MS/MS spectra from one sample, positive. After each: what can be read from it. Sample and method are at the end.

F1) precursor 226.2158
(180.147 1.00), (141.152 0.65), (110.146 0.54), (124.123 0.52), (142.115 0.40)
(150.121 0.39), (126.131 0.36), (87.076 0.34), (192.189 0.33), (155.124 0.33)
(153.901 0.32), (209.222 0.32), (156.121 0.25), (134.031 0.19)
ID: Ion formula probably C14H28NO+. This ion alone may not settle the call. Much of the strong signal is not assigned to this ion. Retention 74.4 min.

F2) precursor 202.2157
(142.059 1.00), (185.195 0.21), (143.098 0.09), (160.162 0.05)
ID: Ion formula probably C12H28NO+. Much of the strong signal is not assigned to this ion. Retention 74.5 min.

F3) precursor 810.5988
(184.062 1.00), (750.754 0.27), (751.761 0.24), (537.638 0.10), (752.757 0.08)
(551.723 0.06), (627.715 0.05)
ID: Ion formula probably C46H85NO8P+. Retention 73.0 min.

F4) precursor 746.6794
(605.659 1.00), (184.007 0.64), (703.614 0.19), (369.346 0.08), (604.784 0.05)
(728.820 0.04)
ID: Ion formula probably C51H88NO2+. Retention 73.7 min.

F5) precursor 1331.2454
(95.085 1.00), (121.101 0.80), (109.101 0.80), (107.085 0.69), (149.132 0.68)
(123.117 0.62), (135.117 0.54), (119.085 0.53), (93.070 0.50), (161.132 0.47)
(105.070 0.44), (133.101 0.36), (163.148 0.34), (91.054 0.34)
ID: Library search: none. No formula scored well. By mass alone: 163.148 C12H19+, 161.132 C12H17+, 149.132 C11H17+, 135.117 C10H15+, 133.101 C10H13+, 123.117 C9H15+, 121.101 C9H13+, 119.085 C9H11+, 109.101 C8H13+, 107.085 C8H11+, 105.070 C8H9+, 95.085 C7H11+, 93.070 C7H9+, 91.054 C7H7+. Retention 75.2 min.

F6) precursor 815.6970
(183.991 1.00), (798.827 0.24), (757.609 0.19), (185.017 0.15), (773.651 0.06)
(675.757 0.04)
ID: A weak lead: SM 42:1;O2, C47H95N2O6P, [M+H]+. Estimated probability 0.61. Retention 74.9 min.
Peaks: 773.651 = C44H90N2O6P+ loss of C3H6; 183.991 = C7H5O4P+•

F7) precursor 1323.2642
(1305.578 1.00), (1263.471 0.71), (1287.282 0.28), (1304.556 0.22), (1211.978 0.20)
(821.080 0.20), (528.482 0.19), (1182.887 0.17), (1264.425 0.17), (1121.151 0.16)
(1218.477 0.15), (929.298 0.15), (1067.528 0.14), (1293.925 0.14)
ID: Ion formula probably C90H164NO4+. This ion alone may not settle the call. Retention 74.3 min.

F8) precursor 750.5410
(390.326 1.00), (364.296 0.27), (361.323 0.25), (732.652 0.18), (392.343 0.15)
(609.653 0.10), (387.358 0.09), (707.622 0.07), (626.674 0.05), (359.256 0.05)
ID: Composition C43H77NO7P+; not identified further. Class: Glycerophospholipids. This scan alone may not settle the call. Estimated probability 0.98. Retention 75.2 min.
Peaks: 364.296 = C19H43NO3P+; 359.256 = C23H35O3+

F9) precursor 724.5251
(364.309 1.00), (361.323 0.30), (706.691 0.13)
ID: Likely the lipid PE 36:3 (C41H76NO8P, [M+H-H2O]+). Estimated probability 0.81. Retention 73.7 min.

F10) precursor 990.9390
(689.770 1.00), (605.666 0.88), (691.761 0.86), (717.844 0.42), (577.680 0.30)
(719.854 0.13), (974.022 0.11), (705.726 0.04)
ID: Ion formula probably C63H124NO6+. Retention 74.3 min.

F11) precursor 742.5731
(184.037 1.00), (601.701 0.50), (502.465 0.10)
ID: Ion C42H81NO7P+, likely [M+H]+ of C42H80NO7P; structure open. Class: Glycerophospholipids. Estimated probability 0.79. Retention 75.3 min.
Peaks: 184.037 = C4H11NO5P+

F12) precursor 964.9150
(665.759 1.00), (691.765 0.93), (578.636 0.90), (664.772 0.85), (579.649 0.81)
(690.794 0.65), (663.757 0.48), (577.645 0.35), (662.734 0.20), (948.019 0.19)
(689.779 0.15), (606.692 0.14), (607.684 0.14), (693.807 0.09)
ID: Ion formula probably C61H120NO6+. The selected precursor is its M+2 isotope peak. Retention 73.8 min.

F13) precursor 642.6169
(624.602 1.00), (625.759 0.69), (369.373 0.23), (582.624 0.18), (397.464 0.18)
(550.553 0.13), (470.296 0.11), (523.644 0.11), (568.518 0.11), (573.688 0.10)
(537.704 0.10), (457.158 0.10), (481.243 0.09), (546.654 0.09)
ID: Ion formula probably C43H80NO2+. Retention 73.2 min.

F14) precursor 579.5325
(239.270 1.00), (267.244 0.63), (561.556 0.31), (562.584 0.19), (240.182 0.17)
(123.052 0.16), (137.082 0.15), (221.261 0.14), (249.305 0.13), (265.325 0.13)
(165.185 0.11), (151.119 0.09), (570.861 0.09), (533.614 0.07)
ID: Composition C37H71O4+; not identified further. This scan alone may not settle the call. Much of the strong signal is not assigned to this ion. Retention 73.5 min.

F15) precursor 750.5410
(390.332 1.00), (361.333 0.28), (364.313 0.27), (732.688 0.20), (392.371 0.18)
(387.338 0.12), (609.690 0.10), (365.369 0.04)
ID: Composition C43H77NO7P+; not identified further. This scan alone may not settle the call. Retention 74.0 min.

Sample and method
Organism: Papio anubis
Acquired on: LTQ Orbitrap Velos (Thermo Scientific)
This injection: material: fetal cardiac tissue
Project: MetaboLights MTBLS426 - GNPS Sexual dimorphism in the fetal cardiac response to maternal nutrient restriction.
